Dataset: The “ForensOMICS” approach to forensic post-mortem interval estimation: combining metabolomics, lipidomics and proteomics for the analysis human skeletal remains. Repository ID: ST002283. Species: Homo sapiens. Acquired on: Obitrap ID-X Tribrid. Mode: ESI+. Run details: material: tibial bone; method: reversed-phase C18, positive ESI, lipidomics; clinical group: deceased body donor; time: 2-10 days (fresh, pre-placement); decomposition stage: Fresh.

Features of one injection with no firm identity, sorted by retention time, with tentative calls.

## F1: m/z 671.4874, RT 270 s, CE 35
671.4874=999 = precursor
653.4766=24 = C39H66NaO6+ (H2O lost)
618.5165=29
583.3981=118 = C34H56NaO6+ (C5H12O lost)
508.4092=16
389.2317=24 = C23H33O5+
333.2042=28 = C18H30NaO4+
221.1386=13
177.1122=17
133.0860=41
102.0675=13
89.0596=94
87.0440=20 = C4H7O2+
81.0699=18 = C6H9+
Ion formula probably C39H68NaO7+. The spectrum may be mixed.

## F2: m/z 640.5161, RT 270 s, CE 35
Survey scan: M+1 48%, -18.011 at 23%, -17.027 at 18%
605.4792=810 = C37H65O6+ (H2O + NH3 lost)
571.4729=118
465.3590=322 = C28H49O5+
367.2498=225
313.2743=563 = C19H37O3+
311.2585=292 = C19H35O3+
293.2116=999 = C18H29O3+
133.0860=246
109.1012=149 = C8H13+
97.1013=100 = C7H13+
95.0855=191 = C7H11+
89.0597=371
83.0855=108 = C6H11+
81.0698=184 = C6H9+
Ion C37H70NO7+, likely [M+NH4]+ of C37H66O7; structure open. Confidence 0.88.

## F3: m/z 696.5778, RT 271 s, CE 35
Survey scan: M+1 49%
696.5776=200 = precursor
633.5054=184
615.4979=344 = C39H67O5+ (C2H11NO2 lost)
533.4210=999
514.3055=150
493.3899=542 = C30H53O5+
364.7544=141
351.2772=141 = C21H37NO3+•
339.2903=739 = C21H39O3+
269.1765=148 = C18H23NO+•
227.1286=168 = C12H19O4+
133.0862=190
95.0856=268 = C7H11+
89.0599=426
Ion formula probably C41H78NO7+. This scan alone may not settle the call. Confidence 0.72.

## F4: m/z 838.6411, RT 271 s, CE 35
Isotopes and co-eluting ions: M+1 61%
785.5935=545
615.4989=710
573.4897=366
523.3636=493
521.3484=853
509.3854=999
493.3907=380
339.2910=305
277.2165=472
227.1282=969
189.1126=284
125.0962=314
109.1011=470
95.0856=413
Low-mass fragments fit 125.0962 C8H13O+, 109.1011 C8H13+, 95.0856 C7H11+. No confident formula. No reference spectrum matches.

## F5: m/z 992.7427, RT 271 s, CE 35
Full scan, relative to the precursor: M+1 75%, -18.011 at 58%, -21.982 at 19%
976.7218=285 = C57H100O12+•
961.8657=179
782.3976=199
342.3454=192
294.2132=156
289.0044=176
241.1964=179
221.1388=157
177.1126=190
172.1460=140
133.0861=999
119.0855=166 = C9H11+
117.0699=127 = C9H9+
109.1012=143 = C8H13+
Ion formula probably C57H102NO12+. This scan alone may not settle the call. Confidence 0.71.

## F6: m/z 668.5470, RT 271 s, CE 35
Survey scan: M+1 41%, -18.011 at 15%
633.5066=142 = C39H69O6+ (H2O + NH3 lost)
615.4990=373 = C39H67O5+ (2 H2O + NH3 lost)
533.4213=999
493.3900=752 = C30H53O5+
351.2546=162 = C21H35O4+
339.2902=665 = C21H39O3+
277.2164=145 = C18H29O2+
133.0859=162
109.1012=193 = C8H13+
95.0855=181 = C7H11+
93.0698=140 = C7H9+
89.0597=233
83.0854=147 = C6H11+
81.0698=214 = C6H9+
Ion formula probably C39H74NO7+. This scan alone may not settle the call. Confidence 0.75.

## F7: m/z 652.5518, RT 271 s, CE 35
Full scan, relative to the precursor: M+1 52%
617.5137=213 = C39H69O5+ (H2O + NH3 lost)
589.4785=726
571.4734=999 = C37H63O4+ (C2H11NO2 lost)
335.2589=520 = C21H35O3+
311.2586=700 = C19H35O3+
261.2220=471 = C18H29O+
221.1390=181
177.1125=310
135.1170=283
133.0860=780
107.0853=219 = C8H11+
95.0854=241 = C7H11+
89.0597=880
81.0699=213 = C6H9+
Ion formula probably C39H74NO6+.

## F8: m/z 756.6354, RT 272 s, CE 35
615.4979=222
533.4213=418
493.3898=287
339.2905=270 = C21H39O3+
229.1438=133 = C12H21O4+
227.1282=226 = C12H19O4+
221.1387=285
177.1122=319
134.0894=113
133.0859=942
117.0909=181 = C6H13O2+
89.0597=999
87.0440=283 = C4H7O2+
85.1012=128 = C6H13+
Ion formula probably C44H86NO8+. This scan alone may not settle the call. Confidence 0.69. The spectrum may be mixed.

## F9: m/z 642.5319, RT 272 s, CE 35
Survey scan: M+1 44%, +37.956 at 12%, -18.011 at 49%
607.4899=124
589.4830=424 = C37H65O5+ (2 H2O + NH3 lost)
507.4051=999
467.3738=990 = C28H51O5+
351.2540=229 = C21H35O4+
313.2740=926 = C19H37O3+
277.2163=195 = C18H29O2+
229.1436=187 = C12H21O4+
133.0860=154
109.1012=342 = C8H13+
95.0855=235 = C7H11+
89.0597=220
85.1011=114 = C6H13+
81.0699=221 = C6H9+
Ion formula probably C37H72NO7+. Confidence 0.77.

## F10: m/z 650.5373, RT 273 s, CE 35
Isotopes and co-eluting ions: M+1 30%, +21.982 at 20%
632.4964=94
587.4678=999 = C37H63O5+ (C2H9NO lost)
351.2536=219 = C21H35O4+
337.2743=64 = C21H37O3+
311.2583=242 = C19H35O3+
293.2116=61 = C18H29O3+
277.2164=210 = C18H29O2+
179.1430=114 = C12H19O+
133.0858=83
95.0855=80 = C7H11+
93.0698=102 = C7H9+
89.0595=95
81.0699=77 = C6H9+
79.0542=75 = C6H7+
Ion C39H72NO6+, likely [M+NH4]+ of C39H68O6; structure open. Class: Glycerolipids. Confidence 0.73.

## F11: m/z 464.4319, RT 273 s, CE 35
447.4062=56 = C26H55O5+ (NH3 lost)
293.1756=47
199.1252=31
195.1231=73 = C8H19O5+
177.1125=65
167.0344=35
149.0235=999
133.0859=123
127.1481=36
117.1036=27
89.0597=286
85.1012=367 = C6H13+
73.0284=96 = C3H5O2+
71.0855=566 = C5H11+
Ion formula C26H58NO5+; adduct and structure open. This scan alone may not settle the call. Confidence 0.94. The spectrum may be mixed.

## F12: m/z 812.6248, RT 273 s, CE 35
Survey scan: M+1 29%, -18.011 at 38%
759.5781=317 = C46H79O8+ (2 H2O + NH3 lost)
589.4824=685 = C37H65O5+
521.3488=999
503.3367=273
483.3693=826 = C28H51O6+
467.3744=320 = C28H51O5+
313.2740=266 = C19H37O3+
277.2165=449 = C18H29O2+
227.1282=967 = C12H19O4+
189.1123=320 = C9H17O4+
125.0960=239 = C8H13O+
109.1011=251 = C8H13+
97.1012=273 = C7H13+
95.0854=312 = C7H11+
Ion formula probably C46H86NO10+. Confidence 0.80.

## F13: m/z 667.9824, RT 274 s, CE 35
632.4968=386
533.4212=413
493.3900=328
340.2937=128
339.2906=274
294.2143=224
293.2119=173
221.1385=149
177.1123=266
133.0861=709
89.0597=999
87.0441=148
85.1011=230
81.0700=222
Low-mass fragments fit 89.0597 C4H9O2+, 87.0441 C4H7O2+, 85.1011 C6H13+, 81.0700 C6H9+. No confident formula. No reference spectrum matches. The spectrum may be mixed.

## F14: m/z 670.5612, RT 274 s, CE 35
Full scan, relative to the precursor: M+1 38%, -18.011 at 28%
617.5121=999 = C39H69O5+ (2 H2O + NH3 lost)
535.4283=536
507.4048=303
495.3954=302
494.3938=284
340.2939=504
339.2905=542 = C21H39O3+
313.2740=261 = C19H37O3+
133.0862=253
109.1014=494 = C8H13+
95.0856=326 = C7H11+
93.0699=321 = C7H9+
89.0596=355
81.0698=324 = C6H9+
Ion formula probably C39H76NO7+.

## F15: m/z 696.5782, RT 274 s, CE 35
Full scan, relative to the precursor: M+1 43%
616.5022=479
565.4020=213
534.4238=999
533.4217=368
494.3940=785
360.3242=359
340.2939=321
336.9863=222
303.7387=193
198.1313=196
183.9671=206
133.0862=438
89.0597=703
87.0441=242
Ion formula probably C41H78NO7+. This scan alone may not settle the call.

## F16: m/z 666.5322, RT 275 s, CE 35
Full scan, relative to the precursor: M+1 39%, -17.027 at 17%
631.4944=751 = C39H67O6+ (H2O + NH3 lost)
615.4998=106
531.4054=225
491.3743=101 = C30H51O5+
367.2494=216 = C21H35O5+
339.2903=499 = C21H39O3+
337.2741=141 = C21H37O3+
293.2115=999 = C18H29O3+
133.0860=120
109.1012=121 = C8H13+
95.0855=156 = C7H11+
93.0699=124 = C7H9+
89.0597=156
81.0698=189 = C6H9+
Ion C39H72NO7+, likely [M+NH4]+ of C39H68O7; structure open. Confidence 0.81.

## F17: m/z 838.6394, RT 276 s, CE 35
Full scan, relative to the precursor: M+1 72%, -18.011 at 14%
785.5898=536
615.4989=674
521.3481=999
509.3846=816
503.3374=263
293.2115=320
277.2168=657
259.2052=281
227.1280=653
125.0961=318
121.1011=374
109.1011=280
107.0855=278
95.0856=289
Low-mass fragments fit 125.0961 C8H13O+, 109.1011 C8H13+, 107.0855 C8H11+, 95.0856 C7H11+. No confident formula. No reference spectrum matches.

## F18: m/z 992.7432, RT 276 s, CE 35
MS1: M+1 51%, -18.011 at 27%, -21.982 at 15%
895.7361=382
615.4972=474 = C39H67O5+
339.2906=370 = C21H39O3+
317.2483=413 = C21H33O2+
293.2117=999 = C18H29O3+
291.1960=411 = C18H27O3+
277.2155=465 = C18H29O2+
275.2003=450 = C18H27O2+
145.1010=379 = C11H13+
135.1168=531
133.1011=429
121.1012=435
119.0855=390 = C9H11+
109.1011=389 = C8H13+
Ion formula probably C57H102NO12+. This scan alone may not settle the call. Confidence 0.75.

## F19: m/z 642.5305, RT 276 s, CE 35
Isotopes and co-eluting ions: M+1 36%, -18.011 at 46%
607.4897=225
589.4834=269 = C37H65O5+ (2 H2O + NH3 lost)
507.4056=234
467.3741=999 = C28H51O5+
351.2537=193 = C21H35O4+
313.2741=620 = C19H37O3+
277.2167=104 = C18H29O2+
229.1435=169 = C12H21O4+
133.0860=132
109.1011=199 = C8H13+
95.0854=145 = C7H11+
89.0596=152
85.1011=106 = C6H13+
81.0698=119 = C6H9+
Ion C37H72NO7+, likely [M+NH4]+ of C37H68O7; structure open. Confidence 0.74.

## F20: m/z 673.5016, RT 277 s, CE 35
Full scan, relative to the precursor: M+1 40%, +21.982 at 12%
673.5018=999 = precursor
573.4125=7 = C33H58NaO6+
559.3970=8 = C32H56NaO6+
533.3830=8
391.2471=18
339.2896=7 = C21H39O3+
335.2195=47 = C18H32NaO4+
184.0731=7 = C9H12O4+•
177.1124=5
133.0859=11
89.0596=16
Ion formula probably C39H70NaO7+.

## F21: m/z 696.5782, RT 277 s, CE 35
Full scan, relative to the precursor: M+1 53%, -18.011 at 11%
696.5781=327 = precursor
646.0259=171
620.9371=167
615.4985=512 = C39H67O5+ (C2H11NO2 lost)
533.4206=999
509.3853=196 = C30H53O6+
493.3899=658 = C30H53O5+
339.2899=546 = C21H39O3+
277.2167=218 = C18H29O2+
133.0859=195
109.1013=202 = C8H13+
93.0699=192 = C7H9+
89.0597=263
81.0699=298 = C6H9+
Ion formula probably C41H78NO7+. This scan alone may not settle the call. Confidence 0.70.

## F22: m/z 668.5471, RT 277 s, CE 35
615.4991=448 = C39H67O5+ (2 H2O + NH3 lost)
533.4208=999
493.3896=921 = C30H53O5+
351.2534=212 = C21H35O4+
339.2903=803 = C21H39O3+
277.2165=222 = C18H29O2+
229.1436=190 = C12H21O4+
133.0860=300
109.1012=370 = C8H13+
97.1012=166 = C7H13+
95.0855=220 = C7H11+
93.0699=158 = C7H9+
89.0597=406
81.0698=251 = C6H9+
Ion formula probably C39H74NO7+. This scan alone may not settle the call. Confidence 0.75. The spectrum may be mixed.

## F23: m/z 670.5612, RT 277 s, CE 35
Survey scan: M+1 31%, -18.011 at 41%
617.5115=999 = C39H69O5+ (2 H2O + NH3 lost)
535.4273=727
495.3961=586
494.3940=292
467.3745=287 = C28H51O5+
353.2686=315 = C21H37O4+
339.2903=760 = C21H39O3+
313.2740=358 = C19H37O3+
229.1436=290 = C12H21O4+
133.0860=394
109.1013=407 = C8H13+
95.0857=252 = C7H11+
89.0597=499
81.0698=402 = C6H9+
Ion formula probably C39H76NO7+. This scan alone may not settle the call. Confidence 0.77.

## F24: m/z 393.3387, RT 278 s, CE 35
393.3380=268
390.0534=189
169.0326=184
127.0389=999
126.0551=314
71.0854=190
Low-mass fragments fit 127.0389 C6H7O3+, 126.0551 C6H8NO2+, 71.0854 C5H11+. No confident formula. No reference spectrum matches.

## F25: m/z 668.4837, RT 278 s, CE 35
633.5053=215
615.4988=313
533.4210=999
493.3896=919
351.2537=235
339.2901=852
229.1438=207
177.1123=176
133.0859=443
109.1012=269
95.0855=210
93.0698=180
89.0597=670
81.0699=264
Low-mass fragments fit 109.1012 C8H13+, 95.0855 C7H11+, 93.0698 C7H9+, 89.0597 C4H9O2+, 81.0699 C6H9+. Formula candidates: C34H67N3NaO8+ (91% of fragment height); C36H66N3O8+ (91% of fragment height). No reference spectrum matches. The spectrum may be mixed.

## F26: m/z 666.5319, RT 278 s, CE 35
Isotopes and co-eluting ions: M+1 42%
631.4938=740 = C39H67O6+ (H2O + NH3 lost)
615.4979=70
531.4048=76
491.3740=133 = C30H51O5+
367.2490=266 = C21H35O5+
339.2901=441 = C21H39O3+
337.2740=75 = C21H37O3+
293.2114=999 = C18H29O3+
133.0860=103
109.1011=79 = C8H13+
95.0855=99 = C7H11+
93.0698=66 = C7H9+
89.0597=184
81.0699=133 = C6H9+
Ion C39H72NO7+, likely [M+NH4]+ of C39H68O7; structure open. Confidence 0.82.

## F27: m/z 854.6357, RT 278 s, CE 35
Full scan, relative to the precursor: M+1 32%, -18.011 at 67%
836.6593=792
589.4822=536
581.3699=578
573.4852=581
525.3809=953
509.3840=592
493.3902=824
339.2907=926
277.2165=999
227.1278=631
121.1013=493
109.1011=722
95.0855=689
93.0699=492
Low-mass fragments fit 109.1011 C8H13+, 95.0855 C7H11+, 93.0699 C7H9+. No confident formula. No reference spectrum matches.

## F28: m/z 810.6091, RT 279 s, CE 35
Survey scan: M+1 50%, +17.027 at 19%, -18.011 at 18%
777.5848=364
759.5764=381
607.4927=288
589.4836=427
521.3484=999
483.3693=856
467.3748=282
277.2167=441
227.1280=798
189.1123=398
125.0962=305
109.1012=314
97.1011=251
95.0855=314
Low-mass fragments fit 125.0962 C8H13O+, 109.1012 C8H13+, 97.1011 C7H13+, 95.0855 C7H11+. No confident formula. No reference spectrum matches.

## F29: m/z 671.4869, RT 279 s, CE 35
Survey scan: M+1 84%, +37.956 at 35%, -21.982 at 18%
671.4872=999 = precursor
653.4772=29 = C39H66NaO6+ (H2O lost)
618.5200=12
583.3977=39 = C34H56NaO6+ (C5H12O lost)
531.3689=14 = C32H51O6+
418.2725=8 = C25H38O5+•
389.2315=28
339.2903=16 = C21H39O3+
333.2041=60 = C18H30NaO4+
221.1385=15
177.1124=25
133.0859=38
89.0596=54
83.0854=12 = C6H11+
Ion formula probably C39H68NaO7+.
